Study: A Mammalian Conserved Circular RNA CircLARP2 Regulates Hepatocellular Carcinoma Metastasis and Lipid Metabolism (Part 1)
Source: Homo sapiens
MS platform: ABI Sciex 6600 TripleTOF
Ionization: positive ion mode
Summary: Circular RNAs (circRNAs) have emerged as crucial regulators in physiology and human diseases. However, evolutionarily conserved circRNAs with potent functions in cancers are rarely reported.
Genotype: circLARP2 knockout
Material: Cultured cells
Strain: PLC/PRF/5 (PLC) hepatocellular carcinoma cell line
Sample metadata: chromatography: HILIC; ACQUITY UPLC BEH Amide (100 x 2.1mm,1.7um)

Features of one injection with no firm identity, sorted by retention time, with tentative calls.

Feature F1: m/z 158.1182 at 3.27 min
	130.062/16
	123.114/8
	102.098/8
	85.068/23
	81.070/16 = C6H9+ (C2H7NO2 lost)
	79.057/8
	69.066/16
	58.065/100 = C3H8N+
	57.071/23 = C4H9+
	55.053/8
	44.047/8
	43.050/8
	41.036/8
Result: The ion is C8H16NO2+. A better scan would help confirm this. Confidence 0.94. The spectrum may be mixed.

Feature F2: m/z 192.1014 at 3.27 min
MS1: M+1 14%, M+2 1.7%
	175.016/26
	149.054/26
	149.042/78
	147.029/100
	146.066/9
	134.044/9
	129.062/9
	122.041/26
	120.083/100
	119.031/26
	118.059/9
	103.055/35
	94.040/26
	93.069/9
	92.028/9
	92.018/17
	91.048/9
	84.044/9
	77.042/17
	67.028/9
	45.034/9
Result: Tentative composition C11H14NO2+. Much of the strong signal is not assigned to this ion.

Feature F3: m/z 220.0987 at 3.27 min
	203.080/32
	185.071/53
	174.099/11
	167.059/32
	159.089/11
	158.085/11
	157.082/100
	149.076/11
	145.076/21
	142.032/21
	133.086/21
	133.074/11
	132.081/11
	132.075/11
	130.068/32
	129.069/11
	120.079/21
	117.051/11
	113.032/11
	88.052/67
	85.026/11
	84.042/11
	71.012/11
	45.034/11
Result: Low-mass fragments fit 132.081 C9H10N+, 71.012 C3H3O2+, 45.034 C2H5O+.

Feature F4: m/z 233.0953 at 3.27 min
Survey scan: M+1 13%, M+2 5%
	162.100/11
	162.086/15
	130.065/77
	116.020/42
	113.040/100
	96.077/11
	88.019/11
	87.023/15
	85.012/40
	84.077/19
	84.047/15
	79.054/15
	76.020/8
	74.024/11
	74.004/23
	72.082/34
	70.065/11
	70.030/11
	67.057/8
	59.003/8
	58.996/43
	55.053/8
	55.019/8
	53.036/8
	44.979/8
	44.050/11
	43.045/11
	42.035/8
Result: C9H17N2O3S+; most likely C9H16N2O3S as [M+H]+. No structure assigned.

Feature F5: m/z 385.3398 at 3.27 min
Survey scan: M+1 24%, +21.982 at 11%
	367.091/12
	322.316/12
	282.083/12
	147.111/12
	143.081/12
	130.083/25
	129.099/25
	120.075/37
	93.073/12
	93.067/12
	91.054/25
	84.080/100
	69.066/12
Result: Tentative composition C22H45N2O3+.

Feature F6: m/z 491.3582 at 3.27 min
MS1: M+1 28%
	491.357/5 = C25H52N2O5P+ (precursor)
	448.282/3
	448.249/3
	430.153/3
	184.074/100
	86.097/8 = C5H12N+
Result: Likely the lipid SM 20:0;O2 (C25H53N2O6P, [M+H-H2O]+). Confidence 0.72.

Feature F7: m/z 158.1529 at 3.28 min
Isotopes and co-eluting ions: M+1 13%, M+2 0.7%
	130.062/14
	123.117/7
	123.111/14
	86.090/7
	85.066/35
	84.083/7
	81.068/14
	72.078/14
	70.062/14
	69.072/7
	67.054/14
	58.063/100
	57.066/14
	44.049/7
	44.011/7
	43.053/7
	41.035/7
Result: The ion is C9H20NO+. A better scan would help confirm this. Much of the strong signal is not assigned to this ion.

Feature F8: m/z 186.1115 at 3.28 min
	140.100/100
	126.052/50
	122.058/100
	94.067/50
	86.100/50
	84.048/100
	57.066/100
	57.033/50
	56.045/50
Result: Tentative composition C9H16NO3+. A better scan would help confirm this. Much of the strong signal is not assigned to this ion. The spectrum may be mixed.

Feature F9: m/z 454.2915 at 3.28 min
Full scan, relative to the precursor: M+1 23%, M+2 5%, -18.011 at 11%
	393.261/6
	313.265/100
	312.254/8 = C18H34NO3+
	282.284/23
	257.260/3
	239.249/3
	239.236/6 = C16H31O+
	198.043/3
	184.076/3
	184.068/6
	154.998/3
	124.011/3
	104.106/8 = C5H14NO+
	95.082/3
	85.092/3
	71.086/6 = C5H11+
	62.057/11
	57.072/3
	44.050/34 = C2H6N+
Result: Tentative composition C21H45NO7P+. A better scan would help confirm this. Confidence 0.87.

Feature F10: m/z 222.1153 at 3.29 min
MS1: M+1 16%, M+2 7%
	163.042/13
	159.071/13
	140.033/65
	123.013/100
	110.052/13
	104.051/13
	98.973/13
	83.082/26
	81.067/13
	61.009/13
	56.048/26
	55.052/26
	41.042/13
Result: Tentative composition C9H20NO3S+.

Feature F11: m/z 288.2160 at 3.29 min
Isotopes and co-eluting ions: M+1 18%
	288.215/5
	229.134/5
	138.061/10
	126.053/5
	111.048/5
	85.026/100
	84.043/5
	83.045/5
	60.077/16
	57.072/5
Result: The ion is C15H30NO4+. Much of the strong signal is not assigned to this ion.

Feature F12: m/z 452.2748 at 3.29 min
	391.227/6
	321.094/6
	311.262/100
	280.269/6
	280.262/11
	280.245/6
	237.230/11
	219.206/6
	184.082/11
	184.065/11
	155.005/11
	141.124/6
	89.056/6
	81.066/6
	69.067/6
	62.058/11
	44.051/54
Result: Tentative composition C21H43NO7P+. A better scan would help confirm this. Much of the strong signal is not assigned to this ion.

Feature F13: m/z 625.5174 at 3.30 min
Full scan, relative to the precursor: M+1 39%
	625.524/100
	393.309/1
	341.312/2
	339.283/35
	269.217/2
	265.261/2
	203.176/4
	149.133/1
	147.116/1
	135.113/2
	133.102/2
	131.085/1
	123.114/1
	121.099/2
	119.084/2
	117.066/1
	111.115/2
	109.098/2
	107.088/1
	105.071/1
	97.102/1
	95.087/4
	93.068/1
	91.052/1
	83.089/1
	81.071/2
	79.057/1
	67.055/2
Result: Tentative composition C41H69O4+. A better scan would help confirm this.

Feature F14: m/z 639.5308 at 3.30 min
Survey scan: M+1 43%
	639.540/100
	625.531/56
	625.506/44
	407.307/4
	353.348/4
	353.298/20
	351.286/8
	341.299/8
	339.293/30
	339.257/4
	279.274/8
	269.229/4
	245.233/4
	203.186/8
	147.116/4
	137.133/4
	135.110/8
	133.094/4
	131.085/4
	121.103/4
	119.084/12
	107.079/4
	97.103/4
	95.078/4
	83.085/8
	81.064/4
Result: Low-mass fragments fit 147.116 C11H15+, 137.133 C10H17+, 131.085 C10H11+, 83.085 C6H11+.

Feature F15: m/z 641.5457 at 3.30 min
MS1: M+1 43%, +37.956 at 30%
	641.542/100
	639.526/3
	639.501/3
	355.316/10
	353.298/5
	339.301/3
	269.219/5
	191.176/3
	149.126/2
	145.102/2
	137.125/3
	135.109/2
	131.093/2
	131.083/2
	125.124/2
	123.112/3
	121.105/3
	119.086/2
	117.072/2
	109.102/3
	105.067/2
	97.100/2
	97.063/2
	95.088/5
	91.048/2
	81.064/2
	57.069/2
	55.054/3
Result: Low-mass fragments fit 145.102 C11H13+, 119.086 C9H11+, 109.102 C8H13+, 97.100 C7H13+, 57.069 C4H9+, 55.054 C4H7+.

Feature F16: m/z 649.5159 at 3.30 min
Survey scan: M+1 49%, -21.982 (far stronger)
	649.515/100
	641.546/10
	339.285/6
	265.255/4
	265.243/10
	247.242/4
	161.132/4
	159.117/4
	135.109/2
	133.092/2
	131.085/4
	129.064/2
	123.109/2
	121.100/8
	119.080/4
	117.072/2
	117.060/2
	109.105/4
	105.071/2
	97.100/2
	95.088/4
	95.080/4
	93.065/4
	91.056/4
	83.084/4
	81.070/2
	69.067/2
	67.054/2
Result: Low-mass fragments fit 159.117 C12H15+, 131.085 C10H11+, 97.100 C7H13+, 81.070 C6H9+.

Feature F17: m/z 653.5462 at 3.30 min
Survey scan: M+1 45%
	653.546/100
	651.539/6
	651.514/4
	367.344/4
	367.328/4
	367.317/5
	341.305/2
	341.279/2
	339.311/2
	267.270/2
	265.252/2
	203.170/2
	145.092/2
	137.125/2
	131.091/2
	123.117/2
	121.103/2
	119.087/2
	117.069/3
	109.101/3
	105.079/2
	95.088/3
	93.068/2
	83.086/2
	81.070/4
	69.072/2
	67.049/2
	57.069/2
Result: Tentative composition C38H73N2O6+. The call may need more than this one scan.

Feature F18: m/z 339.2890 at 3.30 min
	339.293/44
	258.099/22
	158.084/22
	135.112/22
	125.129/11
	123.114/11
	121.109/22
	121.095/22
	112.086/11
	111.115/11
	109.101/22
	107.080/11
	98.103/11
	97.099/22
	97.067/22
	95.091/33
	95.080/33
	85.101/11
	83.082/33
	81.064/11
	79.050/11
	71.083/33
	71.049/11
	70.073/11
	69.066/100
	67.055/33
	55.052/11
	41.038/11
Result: The ion is C21H39O3+. Much of the strong signal is not assigned to this ion.

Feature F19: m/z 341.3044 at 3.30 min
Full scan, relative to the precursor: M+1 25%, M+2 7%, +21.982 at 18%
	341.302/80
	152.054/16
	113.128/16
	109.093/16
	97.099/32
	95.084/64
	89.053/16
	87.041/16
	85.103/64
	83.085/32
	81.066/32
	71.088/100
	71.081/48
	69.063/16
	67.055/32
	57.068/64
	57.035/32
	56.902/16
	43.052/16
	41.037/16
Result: Tentative composition C21H41O3+. Possibly formed in the source. Much of the strong signal is not assigned to this ion.
